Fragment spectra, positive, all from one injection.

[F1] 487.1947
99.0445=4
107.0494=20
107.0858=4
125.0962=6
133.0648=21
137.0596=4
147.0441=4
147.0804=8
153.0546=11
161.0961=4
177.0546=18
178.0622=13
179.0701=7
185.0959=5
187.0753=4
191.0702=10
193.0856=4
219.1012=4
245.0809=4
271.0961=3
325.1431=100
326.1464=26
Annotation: Losses from the precursor: C6H10O5 to 325.1431. Formula candidates: C26H31O9+ (92% of fragment height). Under C26H31O9+: assigned ions: 325.1431 C20H21O4+, 193.0856 C11H13O3+, 191.0702 C11H11O3+, 185.0959 C13H13O+, 179.0701 C10H11O3+, 177.0546 C10H9O3+, 161.0961 C11H13O+, 153.0546 C8H9O3+, 147.0804 C10H11O+, 133.0648 C9H9O+, 107.0494 C7H7O+, 99.0445 C5H7O2+. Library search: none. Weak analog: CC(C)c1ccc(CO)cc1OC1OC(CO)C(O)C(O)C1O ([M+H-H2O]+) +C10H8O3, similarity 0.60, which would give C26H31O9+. Elutes at 3.7 min.

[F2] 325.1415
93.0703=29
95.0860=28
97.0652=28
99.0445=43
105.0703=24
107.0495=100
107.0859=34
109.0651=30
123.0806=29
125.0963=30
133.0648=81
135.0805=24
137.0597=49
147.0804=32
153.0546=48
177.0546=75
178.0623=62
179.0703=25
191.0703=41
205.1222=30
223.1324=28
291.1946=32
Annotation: By mass alone: 109.0651 C7H9O+, 107.0859 C8H11+, 107.0495 C7H7O+, 105.0703 C8H9+, 99.0445 C5H7O2+, 97.0652 C6H9O+, 95.0860 C7H11+, 93.0703 C7H9+. Formula candidates: C20H21O4+ (96% of fragment height); C13H26O7P+ (91% of fragment height). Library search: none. Elutes at 3.7 min.

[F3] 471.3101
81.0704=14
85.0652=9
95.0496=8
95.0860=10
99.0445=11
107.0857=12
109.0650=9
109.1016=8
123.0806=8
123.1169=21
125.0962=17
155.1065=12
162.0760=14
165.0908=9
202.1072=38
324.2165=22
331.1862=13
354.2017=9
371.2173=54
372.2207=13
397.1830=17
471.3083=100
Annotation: By mass alone: 123.1169 C9H15+, 109.1016 C8H13+, 109.0650 C7H9O+, 107.0857 C8H11+, 99.0445 C5H7O2+, 95.0860 C7H11+, 95.0496 C6H7O+, 85.0652 C5H9O+, 81.0704 C6H9+. No formula scored well. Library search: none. Elutes at 3.7 min.

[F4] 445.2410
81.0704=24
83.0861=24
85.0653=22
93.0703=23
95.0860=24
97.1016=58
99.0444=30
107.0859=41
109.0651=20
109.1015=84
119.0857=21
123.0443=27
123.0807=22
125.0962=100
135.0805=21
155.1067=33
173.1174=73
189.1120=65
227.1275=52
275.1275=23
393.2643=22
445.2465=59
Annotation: Formula candidates: C26H37O4S+ (96% of fragment height); C22H37O9+ (92% of fragment height); C20H38NaO9+ (92% of fragment height). The first would be C26H36O4S as [M+H]+. Under C26H37O4S+: fragments: 275.1275 C16H19O4+, 227.1275 C12H19O4+, 189.1120 C9H17O4+, 173.1174 C9H17O3+, 155.1067 C9H15O2+, 123.0443 C7H7O2+, 119.0857 C9H11+, 109.1015 C8H13+, 109.0651 C7H9O+, 107.0859 C8H11+, 99.0444 C5H7O2+, 97.1016 C7H13+, 95.0860 C7H11+, 93.0703 C7H9+, 85.0653 C5H9O+, 83.0861 C6H11+, 81.0704 C6H9+. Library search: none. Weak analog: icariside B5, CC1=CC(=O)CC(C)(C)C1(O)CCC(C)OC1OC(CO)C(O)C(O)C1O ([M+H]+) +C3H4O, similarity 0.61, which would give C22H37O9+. Elutes at 3.7 min.

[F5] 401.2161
79.0547=7 (C6H7+)
83.0861=100 (C6H11+)
84.0894=7
93.0703=9 (C7H9+)
97.1015=65 (C7H13+)
107.0858=17 (C8H11+)
111.0807=51 (C7H11O+)
125.0962=81
126.0995=8
129.0910=11 (C7H13O2+)
135.0804=9
139.0753=10 (C8H11O2+)
153.0908=8
157.0858=23 (C8H13O3+)
171.1013=12 (C9H15O3+)
175.0964=68 (C8H15O4+)
189.1119=64 (C9H17O4+)
190.1152=7
213.1119=29 (C11H17O4+)
227.1274=37 (C12H19O4+)
383.2054=12 (C20H31O7+ (loss of H2O))
401.2166=80 (precursor)
Annotation: Tentative composition C20H33O8+. Elutes at 3.8 min.

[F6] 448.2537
79.0548=8 (C6H7+)
81.0704=16 (C6H9+)
95.0859=19 (C7H11+)
97.1016=19 (C7H13+)
99.0444=9 (C5H7O2+)
105.0702=8 (C8H9+)
107.0859=12 (C8H11+)
123.0806=53
125.0961=39
141.0909=15 (C8H13O2+)
151.0753=16 (C9H11O2+)
169.0859=9 (C9H13O3+)
171.1016=10 (C9H15O3+)
187.0964=21 (C9H15O4+)
189.1119=41 (C9H17O4+)
227.1275=100 (C12H19O4+)
228.1311=16
243.1224=34 (C12H19O5+)
245.1381=46 (C12H21O5+)
333.1672=10
413.2162=64 (C21H33O8+ (loss of H2O + NH3))
414.2200=19
Annotation: Tentative composition C21H38NO9+. Elutes at 3.8 min.

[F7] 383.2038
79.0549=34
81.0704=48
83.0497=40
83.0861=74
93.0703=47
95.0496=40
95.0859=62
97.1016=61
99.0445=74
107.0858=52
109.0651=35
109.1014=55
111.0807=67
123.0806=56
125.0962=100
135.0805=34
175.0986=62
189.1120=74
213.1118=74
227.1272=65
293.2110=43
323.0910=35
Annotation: By mass alone: 111.0807 C7H11O+, 109.1014 C8H13+, 109.0651 C7H9O+, 107.0858 C8H11+, 99.0445 C5H7O2+, 97.1016 C7H13+, 95.0859 C7H11+, 95.0496 C6H7O+, 93.0703 C7H9+, 83.0861 C6H11+, 83.0497 C5H7O+, 81.0704 C6H9+, 79.0549 C6H7+. Formula candidates: C18H32NaO7+ (91% of fragment height). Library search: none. Elutes at 3.8 min.

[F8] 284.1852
81.0704=14 (C6H9+)
93.0704=12 (C7H9+)
95.0497=11 (C6H7O+)
95.0860=18 (C7H11+)
97.0653=12 (C6H9O+)
99.0808=12 (C6H11O+)
105.0338=21 (C7H5O+)
107.0858=13 (C8H11+)
109.0651=15 (C7H9O+)
111.0806=12 (C7H11O+)
117.0912=11 (C6H13O2+)
119.0857=12 (C9H11+)
121.0650=14 (C8H9O+)
121.1012=11
123.0805=12
163.0752=100
164.0788=13
193.1223=15 (C12H17O2+ (loss of C3H9NO2))
207.1377=16 (C13H19O2+ (loss of C2H7NO2))
225.0911=15
253.0857=40
267.1630=13
Annotation: Tentative composition C15H26NO4+. Elutes at 3.8 min.
Chance of each structure for C15H22O4 [M+NH4]+: 4,8-Dihydroxyeudesm-7(11)-en-12,8-olide, CC1=C2CC3C(C)(O)CCCC3(C)CC2(O)OC1=O, p=0.19; CC(=O)OC1CCC(C)(C)C2(C(C)=O)C(C(C)=O)C12, p=0.03; something else, p=0.78

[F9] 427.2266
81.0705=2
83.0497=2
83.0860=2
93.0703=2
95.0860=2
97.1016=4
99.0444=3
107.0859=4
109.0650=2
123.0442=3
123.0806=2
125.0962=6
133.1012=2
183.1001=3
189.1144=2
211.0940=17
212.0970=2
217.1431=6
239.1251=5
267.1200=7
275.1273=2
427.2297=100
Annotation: By mass alone: 123.0442 C7H7O2+, 109.0650 C7H9O+, 107.0859 C8H11+, 99.0444 C5H7O2+, 97.1016 C7H13+, 95.0860 C7H11+, 93.0703 C7H9+, 83.0860 C6H11+, 83.0497 C5H7O+, 81.0705 C6H9+. No formula scored well. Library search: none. Elutes at 3.8 min.

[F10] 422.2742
79.0548=9 (C6H7+)
81.0704=8 (C6H9+)
83.0861=15 (C6H11+)
97.1016=58 (C7H13+)
107.0858=22 (C8H11+)
125.0962=89
126.0995=9
135.0805=7
143.1066=14 (C8H15O2+)
153.0910=9
171.1015=13 (C9H15O3+)
189.1120=88 (C9H17O4+)
190.1152=10
217.1433=100 (C11H21O4+)
218.1466=15
227.1275=36 (C12H19O4+)
245.1381=90 (C12H21O5+)
246.1415=15
369.2269=23 (C20H33O6+ (loss of 2 H2O + NH3))
370.2303=7
387.2374=74 (C20H35O7+ (loss of H2O + NH3))
388.2410=22
Annotation: Tentative composition C20H40NO8+. Elutes at 3.8 min.

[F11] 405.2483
79.0548=13 (C6H7+)
81.0704=10 (C6H9+)
83.0861=20 (C6H11+)
97.1016=70 (C7H13+)
98.1049=6
107.0858=24 (C8H11+)
125.0962=100
126.0995=9
135.0804=7
143.1066=14 (C8H15O2+)
153.0908=12
171.1014=18 (C9H15O3+)
189.1120=83 (C9H17O4+)
190.1152=9
217.1432=70 (C11H21O4+)
218.1466=11
227.1275=38 (C12H19O4+)
245.1380=65 (C12H21O5+)
246.1413=11
369.2268=18 (C20H33O6+ (loss of 2 H2O))
387.2373=50 (C20H35O7+ (loss of H2O))
388.2407=15
Annotation: Tentative composition C20H37O8+. Elutes at 3.8 min.

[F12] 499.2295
95.0859=3
99.0445=5 (C5H7O2+)
107.0859=3
125.0961=5
137.0596=7 (C8H9O2+)
261.1096=100 (C13H18NaO4+)
262.1129=19
271.0960=4
Annotation: Tentative composition C26H36NaO8+. Another ion of the same compound would help confirm this. Elutes at 3.8 min.

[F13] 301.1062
81.0704=7 (C6H9+)
93.0703=9 (C7H9+)
95.0495=6 (C6H7O+)
95.0859=9 (C7H11+)
107.0859=10 (C8H11+)
121.1014=6
137.0597=100 (C8H9O2+)
149.0596=6 (C9H9O2+)
149.0957=6
153.0700=7 (C12H9+)
181.0645=19 (C13H9O+)
211.0751=7 (C14H11O2+ (loss of C3H6O3))
213.0907=13 (C14H13O2+ (loss of C3H4O3))
223.0758=6 (C15H11O2+ (loss of C2H6O3))
226.0622=12 (C14H10O3+•)
241.0856=22 (C15H13O3+ (loss of C2H4O2))
242.0907=7
261.1095=95
262.1123=7
267.1956=7
284.2225=7
301.1067=92 (precursor)
Annotation: Tentative composition C17H17O5+. Elutes at 3.8 min.
Chance of each structure for C17H16O5 [M+H]+: 2,3-bis(4-hydroxy-3-methoxyphenyl)prop-2-enal, COc1cc(C=C(C=O)c2ccc(O)c(OC)c2)ccc1O, p=0.08; COc1cc(C=Cc2cc(C=O)c(O)c(OC)c2)ccc1O, p=0.04; something else, p=0.88

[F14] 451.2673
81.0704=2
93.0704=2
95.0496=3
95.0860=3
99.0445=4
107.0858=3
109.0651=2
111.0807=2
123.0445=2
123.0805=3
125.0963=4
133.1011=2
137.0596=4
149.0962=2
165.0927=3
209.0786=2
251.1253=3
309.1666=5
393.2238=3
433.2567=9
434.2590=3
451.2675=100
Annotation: Losses from the precursor: H2O to 433.2567. By mass alone: 123.0445 C7H7O2+, 111.0807 C7H11O+, 109.0651 C7H9O+, 107.0858 C8H11+, 99.0445 C5H7O2+, 95.0860 C7H11+, 95.0496 C6H7O+, 93.0704 C7H9+, 81.0704 C6H9+. Formula candidates: C23H40NaO7+ (91% of fragment height). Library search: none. Elutes at 3.8 min.

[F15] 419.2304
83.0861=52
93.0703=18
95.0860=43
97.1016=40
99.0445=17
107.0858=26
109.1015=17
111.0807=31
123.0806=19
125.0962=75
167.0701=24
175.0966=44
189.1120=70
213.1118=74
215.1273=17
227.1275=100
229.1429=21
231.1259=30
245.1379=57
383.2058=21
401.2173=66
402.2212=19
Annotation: By mass alone: 111.0807 C7H11O+, 109.1015 C8H13+, 107.0858 C8H11+, 99.0445 C5H7O2+, 97.1016 C7H13+, 95.0860 C7H11+, 93.0703 C7H9+, 83.0861 C6H11+. Formula candidates: C19H36N2O6P+ (86% of fragment height). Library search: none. Elutes at 3.9 min.

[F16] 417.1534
83.0860=7 (C6H11+)
95.0859=6 (C7H11+)
99.0444=9 (C5H7O2+)
107.0495=6 (C7H7O+)
107.0858=8 (C8H11+)
111.0807=8 (C7H11O+)
123.0805=7
125.0962=14
167.0701=100 (C9H11O3+)
168.0734=12
173.0597=20 (C11H9O2+)
175.0962=7 (C8H15O4+)
181.0494=57 (C9H9O4+)
189.1119=9 (C9H17O4+)
191.0702=28 (C11H11O3+)
205.0856=7 (C12H13O3+)
213.1120=11 (C11H17O4+)
227.1275=12 (C12H19O4+)
233.0803=9 (C13H13O4+)
387.1432=11 (C21H23O7+ (loss of CH2O))
401.2173=10
417.1535=20 (precursor)
Annotation: [M+H-H2O]+ of C22H26O9; best candidate, uncertain: Ciwujiatone, COc1cc(C(=O)C2COC(c3cc(OC)c(O)c(OC)c3)C2CO)cc(OC)c1O. Likely class: Furanoid lignans. Elutes at 3.9 min.
Chance of each structure for C22H26O9 [M+H-H2O]+: Ciwujiatone, COc1cc(C(=O)C2COC(c3cc(OC)c(O)c(OC)c3)C2CO)cc(OC)c1O, p=0.53; COc1cc(C2OCC3C2COC3(O)c2cc(OC)c(O)c(OC)c2)cc(OC)c1O (in silico), p=0.03; something else, p=0.44

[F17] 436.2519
81.0704=23 (C6H9+)
83.0861=33 (C6H11+)
93.0703=30 (C7H9+)
95.0860=25 (C7H11+)
97.1016=27 (C7H13+)
107.0858=32 (C8H11+)
109.0650=24 (C7H9O+)
111.0807=31 (C7H11O+)
123.0805=26
125.0962=65
135.0805=22
175.0980=39
189.1139=46
213.1117=82 (C11H17O4+)
227.1273=95 (C12H19O4+)
231.1216=38
245.1376=38 (C12H21O5+)
377.1560=31
377.2302=33
401.2170=100 (C20H33O8+ (loss of H2O + NH3))
402.2215=29
419.2451=22
Annotation: Tentative composition C20H38NO9+. Elutes at 3.9 min.

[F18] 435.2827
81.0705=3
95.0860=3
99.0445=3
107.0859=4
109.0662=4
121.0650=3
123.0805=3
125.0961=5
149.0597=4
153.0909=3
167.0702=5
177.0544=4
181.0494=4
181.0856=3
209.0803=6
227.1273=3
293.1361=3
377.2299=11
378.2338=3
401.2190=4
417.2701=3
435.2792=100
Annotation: By mass alone: 121.0650 C8H9O+, 107.0859 C8H11+, 99.0445 C5H7O2+, 95.0860 C7H11+, 81.0705 C6H9+. Formula candidates: C22H40N2NaO5+ (82% of fragment height). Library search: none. Elutes at 3.9 min.

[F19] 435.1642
81.0704=3 (C6H9+)
93.0704=4 (C7H9+)
95.0859=3 (C7H11+)
99.0445=5 (C5H7O2+)
107.0859=4 (C8H11+)
109.0650=3 (C7H9O+)
121.0649=4 (C8H9O+)
123.0805=4
125.0961=6
149.0595=6 (C9H9O2+)
149.0958=4
153.0909=4
167.0700=8 (C9H11O3+)
177.0544=7 (C10H9O3+)
181.0495=7 (C9H9O4+)
181.0854=4 (C10H13O3+)
208.0725=4 (C11H12O4+•)
209.0801=7 (C11H13O4+)
293.1401=3
377.2298=9
417.2686=3
435.1642=100 (precursor)
Annotation: Tentative composition C22H27O9+. Another ion of the same compound would help confirm this. Elutes at 3.9 min.

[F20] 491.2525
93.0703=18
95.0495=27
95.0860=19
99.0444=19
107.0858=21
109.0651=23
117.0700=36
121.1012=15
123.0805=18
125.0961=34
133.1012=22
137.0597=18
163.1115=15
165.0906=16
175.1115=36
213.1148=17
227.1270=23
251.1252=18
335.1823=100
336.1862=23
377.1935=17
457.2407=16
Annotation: By mass alone: 117.0700 C9H9+, 109.0651 C7H9O+, 107.0858 C8H11+, 99.0444 C5H7O2+, 95.0860 C7H11+, 95.0495 C6H7O+, 93.0703 C7H9+. No formula scored well. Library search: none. Elutes at 3.9 min.

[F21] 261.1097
81.0704=4 (C6H9+)
93.0702=4 (C7H9+)
95.0496=4 (C6H7O+)
95.0860=5 (C7H11+)
99.0445=11 (C5H7O2+)
105.0701=5 (C8H9+)
107.0859=5 (C8H11+)
109.0651=4 (C7H9O+)
109.1014=3 (C8H13+)
111.0820=3
119.0871=3
121.1026=3
123.0808=4
125.0963=3
133.1011=5
135.0806=4
145.1011=3 (C11H13+)
149.0960=3
157.1030=3
159.1186=3
161.0980=3
261.1093=100 (precursor)
Annotation: C13H18NaO4+; most likely C13H18O4 as [M+Na]+. No structure assigned. Elutes at 3.9 min.

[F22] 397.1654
81.0704=10 (C6H9+)
95.0860=11 (C7H11+)
99.0444=10 (C5H7O2+)
107.0858=11 (C8H11+)
109.1015=9 (C8H13+)
123.0442=46 (C7H7O2+)
125.0962=12
147.0439=24 (C9H7O2+)
151.0389=10 (C8H7O3+)
163.0387=11 (C9H7O3+)
165.0545=18 (C9H9O3+)
175.0389=85 (C10H7O3+)
176.0422=11
177.0547=18 (C10H9O3+)
189.0546=11 (C11H9O3+)
205.0491=13 (C11H9O4+)
209.1170=12 (C12H17O3+)
245.1169=100 (C15H17O3+)
246.1204=18
327.0859=43 (C18H15O6+ (loss of C5H10))
328.0896=10
397.1635=54 (precursor)
Annotation: Tentative composition C23H25O6+. Elutes at 3.9 min.

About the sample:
Source given for the study: drinking fountain
Mass spectrometer: Q Exactive
Preparation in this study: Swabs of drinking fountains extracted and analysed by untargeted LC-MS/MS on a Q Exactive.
Setting: public drinking fountain
Material: drinking fountain swab
Data set: Wide MS Course Human Habitat Group 5
Keywords: Metabolomics, Meta-metabolimcs
